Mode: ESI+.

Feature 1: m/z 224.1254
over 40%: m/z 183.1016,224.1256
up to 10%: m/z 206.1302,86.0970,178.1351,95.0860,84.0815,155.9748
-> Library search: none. Tentative formulas, best first: C10H19NNaO3+ (74% of fragment height). It comes off at 8.6 min.

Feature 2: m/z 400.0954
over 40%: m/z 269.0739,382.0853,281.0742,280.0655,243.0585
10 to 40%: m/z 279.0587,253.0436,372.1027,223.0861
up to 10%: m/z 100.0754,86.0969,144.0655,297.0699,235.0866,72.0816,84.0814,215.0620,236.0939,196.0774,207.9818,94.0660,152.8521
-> Tentative composition C19H18N3O5S+. It comes off at 8.6 min.
Peak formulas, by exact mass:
  72.0816 = C4H10N+
  84.0814 = C5H10N+
  94.0660 = C6H8N+
  100.0754 = C5H10NO+
  144.0655 = C6H10NO3+
  235.0866 = C15H11N2O+
  243.0585 = C13H11N2OS+
  253.0436 = C14H9N2OS+
  279.0587 = C16H11N2OS+
  280.0655 = C13H14NO4S+
  281.0742 = C16H13N2OS+
  297.0699 = C16H13N2O2S+
  372.1027 = C18H18N3O4S+

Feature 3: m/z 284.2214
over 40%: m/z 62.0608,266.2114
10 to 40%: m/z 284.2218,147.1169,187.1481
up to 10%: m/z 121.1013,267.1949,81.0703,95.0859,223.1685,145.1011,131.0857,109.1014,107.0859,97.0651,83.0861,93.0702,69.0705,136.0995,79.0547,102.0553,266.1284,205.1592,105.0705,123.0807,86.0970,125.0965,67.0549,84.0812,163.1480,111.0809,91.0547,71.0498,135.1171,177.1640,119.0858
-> Ion C16H30NO3+, likely [M+H]+ of C16H29NO3; structure open. It comes off at 8.7 min.
Peak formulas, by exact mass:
  62.0608 = C2H8NO+
  81.0703 = C6H9+
  95.0859 = C7H11+
  121.1013 = C9H13+
  145.1011 = C11H13+
  147.1169 = C11H15+
  187.1481 = C14H19+
  266.2114 = C16H28NO2+
  284.2218 = precursor

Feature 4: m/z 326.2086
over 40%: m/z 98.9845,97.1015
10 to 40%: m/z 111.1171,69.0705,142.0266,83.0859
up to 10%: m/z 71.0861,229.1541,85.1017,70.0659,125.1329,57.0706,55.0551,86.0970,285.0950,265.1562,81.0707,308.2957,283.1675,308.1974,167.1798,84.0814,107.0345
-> Tentative composition C14H33NO5P+. Likely class: Organic phosphoric acids and derivatives. It comes off at 8.7 min.
Peak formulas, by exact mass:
  57.0706 = C4H9+
  69.0705 = C5H9+
  70.0659 = C4H8N+
  71.0861 = C5H11+
  83.0859 = C6H11+
  85.1017 = C6H13+
  97.1015 = C7H13+
  98.9845 = H4O4P+
  111.1171 = C8H15+
  125.1329 = C9H17+
  142.0266 = C2H9NO4P+

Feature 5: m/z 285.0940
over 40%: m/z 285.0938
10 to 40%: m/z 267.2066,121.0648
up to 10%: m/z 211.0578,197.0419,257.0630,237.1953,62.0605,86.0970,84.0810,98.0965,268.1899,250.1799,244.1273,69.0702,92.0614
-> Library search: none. Formula: undetermined. Mass differences fit C2H4 to 257.0630. Low-mass fragments fit 121.0648 C8H9O+, 98.0965 C6H12N+, 84.0810 C5H10N+, 69.0702 C5H9+, 62.0605 C2H8NO+. It comes off at 8.7 min.

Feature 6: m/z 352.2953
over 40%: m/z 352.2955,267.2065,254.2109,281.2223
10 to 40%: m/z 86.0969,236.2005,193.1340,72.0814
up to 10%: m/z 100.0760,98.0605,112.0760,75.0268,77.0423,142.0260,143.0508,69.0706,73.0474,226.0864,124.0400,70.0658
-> Tentative composition C20H38N3O2+. It comes off at 8.7 min.

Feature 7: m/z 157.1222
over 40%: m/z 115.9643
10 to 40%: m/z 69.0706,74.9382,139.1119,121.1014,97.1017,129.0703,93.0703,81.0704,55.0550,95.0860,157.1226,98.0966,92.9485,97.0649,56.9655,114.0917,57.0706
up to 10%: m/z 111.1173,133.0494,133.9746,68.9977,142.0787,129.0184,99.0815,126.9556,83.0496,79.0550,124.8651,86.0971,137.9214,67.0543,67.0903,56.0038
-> The ion is C9H17O2+. It comes off at 8.7 min.

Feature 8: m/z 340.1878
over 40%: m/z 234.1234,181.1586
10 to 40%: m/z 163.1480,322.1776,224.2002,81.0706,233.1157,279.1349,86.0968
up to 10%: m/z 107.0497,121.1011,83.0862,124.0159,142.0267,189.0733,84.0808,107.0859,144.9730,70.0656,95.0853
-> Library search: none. Formula: undetermined. Mass differences fit H2O to 322.1776. Low-mass fragments fit 121.1011 C9H13+, 107.0859 C8H11+, 107.0497 C7H7O+, 86.0968 C5H12N+, 84.0808 C5H10N+, 83.0862 C6H11+, 81.0706 C6H9+. It comes off at 8.8 min.

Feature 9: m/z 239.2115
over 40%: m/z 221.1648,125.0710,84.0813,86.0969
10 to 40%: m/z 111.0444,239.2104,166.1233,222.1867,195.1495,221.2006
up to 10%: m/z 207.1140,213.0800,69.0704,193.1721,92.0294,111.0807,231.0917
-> Tentative composition C14H27N2O+. It comes off at 8.8 min.
Peak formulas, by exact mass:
  69.0704 = C5H9+
  84.0813 = C5H10N+
  86.0969 = C5H12N+
  111.0807 = C7H11O+
  125.0710 = C6H9N2O+
  166.1233 = C10H16NO+
  195.1495 = C11H19N2O+
  222.1867 = C14H24NO+
  239.2104 = precursor

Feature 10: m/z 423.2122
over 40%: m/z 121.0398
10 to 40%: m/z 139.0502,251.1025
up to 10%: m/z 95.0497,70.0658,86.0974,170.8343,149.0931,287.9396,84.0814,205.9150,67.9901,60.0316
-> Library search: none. Tentative formulas, best first: C21H31N2O7+ (63% of fragment height). Assuming C21H31N2O7+: fragment formulas: 251.1025 C12H15N2O4+, 139.0502 C6H7N2O2+, 121.0398 C6H5N2O+, 95.0497 C6H7O+. It comes off at 8.8 min.

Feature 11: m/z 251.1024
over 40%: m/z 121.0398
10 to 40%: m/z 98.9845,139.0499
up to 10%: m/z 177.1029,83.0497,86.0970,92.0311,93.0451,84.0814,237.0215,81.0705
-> Ion C12H15N2O4+, likely [M+H]+ of C12H14N2O4; structure open. It comes off at 8.8 min.
Peak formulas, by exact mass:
  83.0497 = C5H7O+
  121.0398 = C6H5N2O+
  139.0499 = C6H7N2O2+
  177.1029 = C10H13N2O+

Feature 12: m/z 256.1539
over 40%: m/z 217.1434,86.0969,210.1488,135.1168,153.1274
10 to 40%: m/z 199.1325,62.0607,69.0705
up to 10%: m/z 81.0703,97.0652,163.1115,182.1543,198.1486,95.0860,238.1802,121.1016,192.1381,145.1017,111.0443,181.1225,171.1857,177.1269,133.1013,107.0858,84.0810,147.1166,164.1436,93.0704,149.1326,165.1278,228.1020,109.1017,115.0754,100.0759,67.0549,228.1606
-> Tentative composition C13H22NO4+. It comes off at 8.8 min.
Peak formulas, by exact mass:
  62.0607 = C2H8NO+
  69.0705 = C5H9+
  81.0703 = C6H9+
  86.0969 = C5H12N+
  95.0860 = C7H11+
  97.0652 = C6H9O+
  111.0443 = C6H7O2+
  121.1016 = C9H13+
  135.1168 = C10H15+
  145.1017 = C11H13+
  153.1274 = C10H17O+
  163.1115 = C11H15O+
  181.1225 = C11H17O2+
  182.1543 = C11H20NO+
  192.1381 = C12H18NO+
  198.1486 = C11H20NO2+
  199.1325 = C11H19O3+
  210.1488 = C12H20NO2+
  217.1434 = C11H21O4+

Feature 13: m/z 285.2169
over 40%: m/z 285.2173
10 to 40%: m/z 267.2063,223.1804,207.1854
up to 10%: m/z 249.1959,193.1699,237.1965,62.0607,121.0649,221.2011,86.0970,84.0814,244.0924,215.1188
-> The ion is C15H29N2O3+. It comes off at 8.8 min.
Peak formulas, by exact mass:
  62.0607 = C2H8NO+
  84.0814 = C5H10N+
  86.0970 = C5H12N+
  121.0649 = C8H9O+
  193.1699 = C12H21N2+
  207.1854 = C13H23N2+
  221.2011 = C14H25N2+
  223.1804 = C13H23N2O+
  237.1965 = C14H25N2O+
  249.1959 = C15H25N2O+
  285.2173 = precursor

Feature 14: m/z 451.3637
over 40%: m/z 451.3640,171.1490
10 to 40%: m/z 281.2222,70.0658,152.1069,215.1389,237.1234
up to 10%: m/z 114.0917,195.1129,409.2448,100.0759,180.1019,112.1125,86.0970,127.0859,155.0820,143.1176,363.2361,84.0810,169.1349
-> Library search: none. Formula: undetermined. Low-mass fragments fit 152.1069 C9H14NO+, 114.0917 C6H12NO+, 112.1125 C7H14N+, 100.0759 C5H10NO+, 86.0970 C5H12N+, 70.0658 C4H8N+. It comes off at 8.8 min.

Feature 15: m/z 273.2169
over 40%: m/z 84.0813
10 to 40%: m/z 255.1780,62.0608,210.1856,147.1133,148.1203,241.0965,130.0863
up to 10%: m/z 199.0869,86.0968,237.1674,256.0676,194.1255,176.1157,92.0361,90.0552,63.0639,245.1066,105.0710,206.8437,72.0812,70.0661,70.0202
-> Likely Lys-C8:0, CCCCCCCC(=O)NC(CCCCN)C(=O)O or a close isomer (C14H28N2O3, [M+H]+). It comes off at 8.8 min.
Peak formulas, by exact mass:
  62.0608 = C2H8NO+
  84.0813 = C5H10N+
  86.0968 = C5H12N+
  90.0552 = C3H8NO2+
  130.0863 = C6H12NO2+
  147.1133 = C6H15N2O2+
  210.1856 = C13H24NO+
Chance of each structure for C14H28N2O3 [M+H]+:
  Lys-C8:0, CCCCCCCC(=O)NC(CCCCN)C(=O)O: 16%
  N(6)-(Octanoyl)lysine, CCCCCCCC(=O)NCCCCC(N)C(=O)O: 8%
  CC(C)CCCCC(=O)NC(CCCCN)C(=O)O (in silico): 4%
  something else: 72%

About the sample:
Source: Caenorhabditis elegans
Instrument: Q Exactive HF
Preparation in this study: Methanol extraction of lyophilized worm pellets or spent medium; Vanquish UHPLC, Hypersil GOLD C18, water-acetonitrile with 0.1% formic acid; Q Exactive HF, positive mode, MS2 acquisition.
Study design: Comparative metabolomics of C. elegans mutants lacking lysosome-related organelles (glo-1) or carboxylesterases (cest genes) against wild type, to find which modular ascarosides and glucosides depend on them. Worm body (endo) and spent medium (exo) extracts were analysed.
Genotype: wild type (N2)
Material: spent medium (exo-metabolome)
Method: MS2 acquisition: top5
Project: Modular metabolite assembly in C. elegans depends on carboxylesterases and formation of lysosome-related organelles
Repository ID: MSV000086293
